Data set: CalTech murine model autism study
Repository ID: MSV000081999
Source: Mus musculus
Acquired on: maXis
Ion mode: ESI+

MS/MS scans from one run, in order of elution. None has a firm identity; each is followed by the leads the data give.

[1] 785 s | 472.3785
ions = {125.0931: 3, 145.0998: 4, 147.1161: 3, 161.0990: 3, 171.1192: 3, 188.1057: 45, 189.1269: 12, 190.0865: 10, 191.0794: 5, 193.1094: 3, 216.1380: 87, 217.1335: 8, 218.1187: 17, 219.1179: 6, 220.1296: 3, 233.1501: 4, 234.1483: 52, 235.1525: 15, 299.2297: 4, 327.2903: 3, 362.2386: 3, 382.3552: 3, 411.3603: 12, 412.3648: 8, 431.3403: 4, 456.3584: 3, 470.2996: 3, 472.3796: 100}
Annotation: Tentative formulas, best first: C30H50NO3+ 0.75. Top candidate: [M+H]+ of C30H49NO3. Under C30H50NO3+: peaks explained: 411.3603 C29H47O+, 234.1483 C14H20NO2+, 216.1380 C14H18NO+, 190.0865 C11H12NO2+, 189.1269 C13H17O+, 188.1057 C12H14NO+, 145.0998 C11H13+. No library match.

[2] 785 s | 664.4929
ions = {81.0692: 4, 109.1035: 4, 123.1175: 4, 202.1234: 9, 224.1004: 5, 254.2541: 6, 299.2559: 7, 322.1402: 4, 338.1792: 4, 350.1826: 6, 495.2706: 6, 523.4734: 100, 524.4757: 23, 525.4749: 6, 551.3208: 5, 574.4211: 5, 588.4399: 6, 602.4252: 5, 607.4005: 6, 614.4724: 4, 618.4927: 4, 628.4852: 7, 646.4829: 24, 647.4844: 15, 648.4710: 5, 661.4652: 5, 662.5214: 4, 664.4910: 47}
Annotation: Tentative composition C42H66NO5+. (p = 0.60).
Peak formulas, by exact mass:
- 299.2559 = C18H35O3+
- 523.4734 = C36H61NO+•
- 588.4399 = C39H58NO3+ (C3H8O2 lost)
- 646.4829 = C42H64NO4+ (H2O lost)
- 664.4910 = precursor

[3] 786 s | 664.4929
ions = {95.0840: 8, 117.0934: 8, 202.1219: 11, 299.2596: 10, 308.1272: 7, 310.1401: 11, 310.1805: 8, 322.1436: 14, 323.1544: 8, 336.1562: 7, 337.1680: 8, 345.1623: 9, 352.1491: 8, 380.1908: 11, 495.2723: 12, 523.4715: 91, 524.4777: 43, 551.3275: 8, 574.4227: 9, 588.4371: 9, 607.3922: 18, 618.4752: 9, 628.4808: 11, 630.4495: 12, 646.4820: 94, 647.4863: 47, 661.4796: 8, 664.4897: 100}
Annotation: Tentative composition C42H66NO5+.

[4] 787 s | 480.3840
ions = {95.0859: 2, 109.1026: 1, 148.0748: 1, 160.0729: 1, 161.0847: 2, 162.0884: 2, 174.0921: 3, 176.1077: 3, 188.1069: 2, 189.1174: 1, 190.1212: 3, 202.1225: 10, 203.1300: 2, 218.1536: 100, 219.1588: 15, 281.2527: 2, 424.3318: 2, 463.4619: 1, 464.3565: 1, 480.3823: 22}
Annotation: Tentative formulas, best first: C32H50NO2+ 0.44. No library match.

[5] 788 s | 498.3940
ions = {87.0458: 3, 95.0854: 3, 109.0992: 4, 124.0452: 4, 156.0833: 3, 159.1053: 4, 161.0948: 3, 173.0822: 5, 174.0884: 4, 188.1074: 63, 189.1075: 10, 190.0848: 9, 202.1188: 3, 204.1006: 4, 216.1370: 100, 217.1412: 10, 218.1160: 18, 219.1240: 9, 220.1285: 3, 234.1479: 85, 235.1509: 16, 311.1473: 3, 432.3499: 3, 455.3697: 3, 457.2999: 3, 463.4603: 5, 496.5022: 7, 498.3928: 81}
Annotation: Tentative composition C32H52NO3+. (p = 0.59).
Peak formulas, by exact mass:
- 190.0848 = C11H12NO2+
- 216.1370 = C14H18NO+
- 218.1160 = C13H16NO2+
- 234.1479 = C14H20NO2+
- 498.3928 = precursor

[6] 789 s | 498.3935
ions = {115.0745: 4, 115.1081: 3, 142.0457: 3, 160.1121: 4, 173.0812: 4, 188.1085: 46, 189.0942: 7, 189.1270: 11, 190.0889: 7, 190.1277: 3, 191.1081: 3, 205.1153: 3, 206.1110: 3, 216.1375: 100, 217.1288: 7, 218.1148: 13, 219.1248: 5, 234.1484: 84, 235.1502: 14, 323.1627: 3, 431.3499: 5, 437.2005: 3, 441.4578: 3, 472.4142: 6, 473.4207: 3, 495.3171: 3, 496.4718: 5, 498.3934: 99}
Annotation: Tentative composition C32H52NO3+. (p = 0.59).
Peak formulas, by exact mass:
- 160.1121 = C11H14N+
- 189.1270 = C13H17O+
- 216.1375 = C14H18NO+
- 234.1484 = C14H20NO2+
- 431.3499 = C28H47O3+ (C4H5N lost)
- 498.3934 = precursor

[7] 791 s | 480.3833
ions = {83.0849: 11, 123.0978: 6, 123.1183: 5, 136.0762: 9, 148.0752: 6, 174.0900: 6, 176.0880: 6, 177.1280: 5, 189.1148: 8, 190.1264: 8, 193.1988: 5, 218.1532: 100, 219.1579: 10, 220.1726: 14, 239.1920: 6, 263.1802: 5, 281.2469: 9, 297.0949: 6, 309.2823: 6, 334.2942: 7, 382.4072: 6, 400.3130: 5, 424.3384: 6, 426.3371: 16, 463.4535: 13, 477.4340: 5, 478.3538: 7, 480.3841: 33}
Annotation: Fragments with one fitting formula: 83.0849 C6H11+. Tentative formulas, best first: C32H50NO2+ 0.41. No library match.

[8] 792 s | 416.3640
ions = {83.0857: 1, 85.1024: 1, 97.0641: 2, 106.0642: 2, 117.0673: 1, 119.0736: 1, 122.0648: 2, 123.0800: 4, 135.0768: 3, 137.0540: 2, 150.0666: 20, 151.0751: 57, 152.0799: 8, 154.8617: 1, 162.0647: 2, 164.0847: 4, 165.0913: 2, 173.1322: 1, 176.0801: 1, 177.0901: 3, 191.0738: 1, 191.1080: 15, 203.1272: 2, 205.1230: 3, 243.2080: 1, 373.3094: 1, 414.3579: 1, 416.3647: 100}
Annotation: Fragments with one fitting formula: 151.0751 C9H11O2+, 123.0800 C8H11O+. Tentative formulas, best first: C24H51NO2P+ 0.11. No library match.

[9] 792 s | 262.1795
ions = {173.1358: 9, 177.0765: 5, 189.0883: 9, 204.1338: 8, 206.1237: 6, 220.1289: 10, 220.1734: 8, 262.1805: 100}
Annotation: Tentative composition C16H24NO2+.

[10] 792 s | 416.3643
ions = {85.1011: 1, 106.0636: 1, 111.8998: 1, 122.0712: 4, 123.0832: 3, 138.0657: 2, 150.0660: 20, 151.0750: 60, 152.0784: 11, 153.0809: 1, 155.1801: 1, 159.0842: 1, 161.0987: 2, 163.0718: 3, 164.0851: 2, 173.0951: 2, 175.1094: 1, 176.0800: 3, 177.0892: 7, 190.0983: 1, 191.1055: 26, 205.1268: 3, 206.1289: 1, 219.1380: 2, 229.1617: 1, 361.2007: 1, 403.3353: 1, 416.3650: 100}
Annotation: Fragments with one fitting formula: 151.0750 C9H11O2+, 122.0712 C6H8N3+. Formula: undetermined. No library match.

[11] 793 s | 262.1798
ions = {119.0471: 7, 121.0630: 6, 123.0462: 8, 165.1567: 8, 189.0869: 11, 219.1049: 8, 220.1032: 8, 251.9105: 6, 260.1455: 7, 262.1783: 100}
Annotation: Tentative composition C16H24NO2+. This scan alone may not settle the call.

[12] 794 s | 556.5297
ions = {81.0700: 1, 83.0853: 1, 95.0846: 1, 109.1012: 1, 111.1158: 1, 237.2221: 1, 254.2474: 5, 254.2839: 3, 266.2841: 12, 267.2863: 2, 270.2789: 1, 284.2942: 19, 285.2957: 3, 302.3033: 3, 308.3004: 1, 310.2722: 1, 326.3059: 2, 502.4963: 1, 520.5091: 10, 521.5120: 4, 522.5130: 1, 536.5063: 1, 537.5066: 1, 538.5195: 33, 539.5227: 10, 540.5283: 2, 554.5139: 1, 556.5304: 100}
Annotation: Composition C34H70NO4+; not identified further.

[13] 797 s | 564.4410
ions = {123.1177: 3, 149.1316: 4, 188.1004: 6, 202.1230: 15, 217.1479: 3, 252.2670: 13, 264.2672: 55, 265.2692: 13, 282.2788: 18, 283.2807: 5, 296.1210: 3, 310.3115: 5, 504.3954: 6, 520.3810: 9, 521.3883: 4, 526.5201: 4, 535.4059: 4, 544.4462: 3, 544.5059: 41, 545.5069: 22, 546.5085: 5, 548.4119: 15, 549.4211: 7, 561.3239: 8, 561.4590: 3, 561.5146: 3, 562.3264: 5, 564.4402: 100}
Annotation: Fragments with one fitting formula: 149.1316 C11H17+. Formula: undetermined. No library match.

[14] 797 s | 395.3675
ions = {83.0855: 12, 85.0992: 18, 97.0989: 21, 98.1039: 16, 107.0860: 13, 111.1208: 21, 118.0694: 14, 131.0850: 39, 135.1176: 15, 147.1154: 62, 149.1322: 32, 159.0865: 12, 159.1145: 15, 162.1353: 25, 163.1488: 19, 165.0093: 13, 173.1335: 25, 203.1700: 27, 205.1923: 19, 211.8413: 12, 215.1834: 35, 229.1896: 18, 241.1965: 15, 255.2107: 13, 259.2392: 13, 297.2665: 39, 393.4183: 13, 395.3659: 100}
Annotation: Composition C29H47+; not identified further. This scan alone may not settle the call. Some main peaks are unassigned, so the spectrum may be mixed.

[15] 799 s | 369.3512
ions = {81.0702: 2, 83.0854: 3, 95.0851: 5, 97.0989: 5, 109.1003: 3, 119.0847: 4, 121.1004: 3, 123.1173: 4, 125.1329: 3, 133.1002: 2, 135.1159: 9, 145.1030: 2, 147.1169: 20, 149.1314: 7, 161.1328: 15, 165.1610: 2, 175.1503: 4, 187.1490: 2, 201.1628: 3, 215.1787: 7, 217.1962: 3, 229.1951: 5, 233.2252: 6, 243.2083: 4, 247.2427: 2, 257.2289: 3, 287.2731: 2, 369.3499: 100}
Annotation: [M+H-H2O]+ of C27H46O; a weak lead is Cholesterol, CC(C)CCCC(C)C1CCC2C3CC=C4CC(O)CCC4(C)C3CCC12C or something close to it. Likely class: Steroids and steroid derivatives. (p = 0.60).
Chance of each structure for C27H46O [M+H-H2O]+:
- Cholesterol, CC(C)CCCC(C)C1CCC2C3CC=C4CC(O)CCC4(C)C3CCC12C 0.33
- none of these 0.67
Peak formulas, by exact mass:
- 81.0702 = C6H9+
- 83.0854 = C6H11+
- 95.0851 = C7H11+
- 109.1003 = C8H13+
- 119.0847 = C9H11+
- 121.1004 = C9H13+
- 123.1173 = C9H15+
- 125.1329 = C9H17+
- 133.1002 = C10H13+
- 135.1159 = C10H15+
- 147.1169 = C11H15+
- 149.1314 = C11H17+
- 161.1328 = C12H17+
- 201.1628 = C15H21+ (C12H24 lost)
- 215.1787 = C16H23+ (C11H22 lost)
- 229.1951 = C17H25+ (C10H20 lost)
- 233.2252 = C17H29+ (C10H16 lost)
- 287.2731 = C21H35+ (C6H10 lost)
- 369.3499 = precursor

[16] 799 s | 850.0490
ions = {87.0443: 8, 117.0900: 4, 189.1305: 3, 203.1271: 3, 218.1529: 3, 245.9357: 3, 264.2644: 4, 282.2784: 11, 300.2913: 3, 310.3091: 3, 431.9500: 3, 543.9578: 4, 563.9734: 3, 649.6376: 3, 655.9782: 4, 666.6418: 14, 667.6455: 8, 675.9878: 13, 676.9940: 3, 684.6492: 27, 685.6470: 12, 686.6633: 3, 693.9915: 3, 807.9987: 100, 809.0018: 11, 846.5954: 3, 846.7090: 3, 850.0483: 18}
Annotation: Neutral losses: C3H6 to 807.9987. Fragments with one fitting formula: 87.0443 C4H7O2+. Formula: undetermined. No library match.

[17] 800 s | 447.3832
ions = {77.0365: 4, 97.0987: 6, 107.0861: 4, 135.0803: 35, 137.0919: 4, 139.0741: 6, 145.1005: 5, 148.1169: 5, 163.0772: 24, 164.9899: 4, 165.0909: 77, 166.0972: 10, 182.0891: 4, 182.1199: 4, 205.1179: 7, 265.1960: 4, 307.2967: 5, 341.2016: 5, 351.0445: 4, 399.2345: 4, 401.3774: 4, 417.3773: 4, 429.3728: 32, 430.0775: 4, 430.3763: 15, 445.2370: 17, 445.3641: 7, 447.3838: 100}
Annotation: Ion C29H51O3+, likely [M+H]+ of C29H50O3; structure open. This scan alone may not settle the call. (p = 0.71).
Chance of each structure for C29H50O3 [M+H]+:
- Tocopherylquinone, CC1=C(C)C(=O)C(CCC(C)(O)CCCC(C)CCCC(C)CCCC(C)C)=C(C)C1=O 0.30
- Cc1c(O)c(C)c2c(c1CO)OC(C)(CCCC(C)CCCC(C)CCCC(C)C)CC2 0.08
- 13-hydroxy-alpha-tocopherol, Cc1c(C)c2c(c(C)c1O)CCC(C)(CCCC(C)CCCC(C)CCCC(C)CO)O2 0.06
- Cc1c(C)c2c(c(C)c1O)CCC(C)(CCCC(C)CC(O)CC(C)CCCC(C)C)O2 0.05
- Cc1c(C)c2c(c(C)c1O)CCC(C)(CCCC(C)CCCC(C)CCCC(C)(C)O)O2 0.03
- none of these 0.48
Peak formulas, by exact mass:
- 107.0861 = C8H11+
- 135.0803 = C9H11O+
- 139.0741 = C8H11O2+
- 145.1005 = C11H13+
- 165.0909 = C10H13O2+
- 401.3774 = C28H49O+ (CH2O2 lost)
- 447.3838 = precursor

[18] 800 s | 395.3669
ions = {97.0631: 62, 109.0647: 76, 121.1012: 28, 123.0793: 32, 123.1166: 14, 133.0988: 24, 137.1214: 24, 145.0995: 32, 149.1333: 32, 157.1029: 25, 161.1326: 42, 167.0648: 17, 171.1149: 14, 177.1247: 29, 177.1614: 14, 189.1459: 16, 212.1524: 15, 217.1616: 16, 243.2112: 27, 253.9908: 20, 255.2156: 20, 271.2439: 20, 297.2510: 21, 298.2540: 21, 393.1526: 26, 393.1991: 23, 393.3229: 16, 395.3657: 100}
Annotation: Composition C29H47+; not identified further. This scan alone may not settle the call. Some main peaks are unassigned, so the spectrum may be mixed.

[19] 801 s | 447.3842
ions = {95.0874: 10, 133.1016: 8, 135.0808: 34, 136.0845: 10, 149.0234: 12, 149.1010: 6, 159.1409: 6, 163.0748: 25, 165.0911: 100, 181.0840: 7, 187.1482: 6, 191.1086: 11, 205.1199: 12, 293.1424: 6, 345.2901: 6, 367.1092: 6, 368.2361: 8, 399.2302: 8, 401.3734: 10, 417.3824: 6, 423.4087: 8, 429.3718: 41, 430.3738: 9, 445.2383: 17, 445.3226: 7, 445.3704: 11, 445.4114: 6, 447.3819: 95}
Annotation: Ion C29H51O3+, likely [M+H]+ of C29H50O3; structure open. This scan alone may not settle the call. (p = 0.70).
Chance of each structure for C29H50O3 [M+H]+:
- Tocopherylquinone, CC1=C(C)C(=O)C(CCC(C)(O)CCCC(C)CCCC(C)CCCC(C)C)=C(C)C1=O 0.30
- Cc1c(O)c(C)c2c(c1CO)OC(C)(CCCC(C)CCCC(C)CCCC(C)C)CC2 0.08
- 13-hydroxy-alpha-tocopherol, Cc1c(C)c2c(c(C)c1O)CCC(C)(CCCC(C)CCCC(C)CCCC(C)CO)O2 0.06
- Cc1c(C)c2c(c(C)c1O)CCC(C)(CCCC(C)CC(O)CC(C)CCCC(C)C)O2 0.05
- Cc1c(C)c2c(c(C)c1O)CCC(C)(CCCC(C)CCCC(C)CCCC(C)(C)O)O2 0.03
- none of these 0.48
Peak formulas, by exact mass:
- 133.1016 = C10H13+
- 135.0808 = C9H11O+
- 163.0748 = C10H11O2+
- 165.0911 = C10H13O2+
- 187.1482 = C14H19+
- 429.3718 = C29H49O2+ (H2O lost)
- 447.3819 = precursor
